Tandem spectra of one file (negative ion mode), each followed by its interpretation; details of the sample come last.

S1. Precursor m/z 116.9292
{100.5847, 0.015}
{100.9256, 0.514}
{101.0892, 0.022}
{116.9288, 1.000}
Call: Likely inorganic or metal-containing ion. This scan alone may not settle the call. Eluted at 666 s.

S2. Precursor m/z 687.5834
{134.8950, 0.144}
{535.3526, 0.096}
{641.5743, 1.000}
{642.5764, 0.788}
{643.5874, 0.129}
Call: Likely inorganic or metal-containing ion. Eluted at 665 s.

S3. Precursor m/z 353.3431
{255.2325, 0.073} [C16H31O2- loss of C7H14]
{299.0496, 0.054}
{353.3434, 1.000} [precursor]
Call: Best ion formula, uncertain: C23H45O2-. This scan alone may not settle the call. Eluted at 666 s.
Candidates for C23H46O2 [M-H]-, with the chance of each: 23% Tricosanoate, CCCCCCCCCCCCCCCCCCCCCCC(=O)O | 77% other

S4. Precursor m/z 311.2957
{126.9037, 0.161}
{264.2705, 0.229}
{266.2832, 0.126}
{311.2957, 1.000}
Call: Ion C20H39O2-, likely [M-H]- of C20H40O2; structure open. Eluted at 661 s.

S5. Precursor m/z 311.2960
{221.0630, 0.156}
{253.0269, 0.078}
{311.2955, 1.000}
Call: The ion is C20H39O2-. This scan alone may not settle the call. Eluted at 662 s.

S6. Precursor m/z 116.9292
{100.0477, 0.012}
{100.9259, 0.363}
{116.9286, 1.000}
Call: Likely inorganic or metal-containing ion. This scan alone may not settle the call. Eluted at 664 s.

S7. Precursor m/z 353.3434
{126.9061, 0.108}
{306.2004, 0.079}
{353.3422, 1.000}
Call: Best ion formula, uncertain: C23H45O2-. This scan alone may not settle the call. Eluted at 664 s.

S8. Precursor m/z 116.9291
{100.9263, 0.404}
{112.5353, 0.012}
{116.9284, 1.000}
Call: Likely inorganic or metal-containing ion. This scan alone may not settle the call. Eluted at 668 s.

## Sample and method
Species: Asparagopsis taxiformis
Acquired on: Bruker timsTOF
Material: gametophyte thalli
Sampling year: 2023
Time: Winter
This injection: sample source: sample; chromatography: Reversed phase; Phenomenex Kinetex C18 (50 x 2.1mm,1.7um)
Project: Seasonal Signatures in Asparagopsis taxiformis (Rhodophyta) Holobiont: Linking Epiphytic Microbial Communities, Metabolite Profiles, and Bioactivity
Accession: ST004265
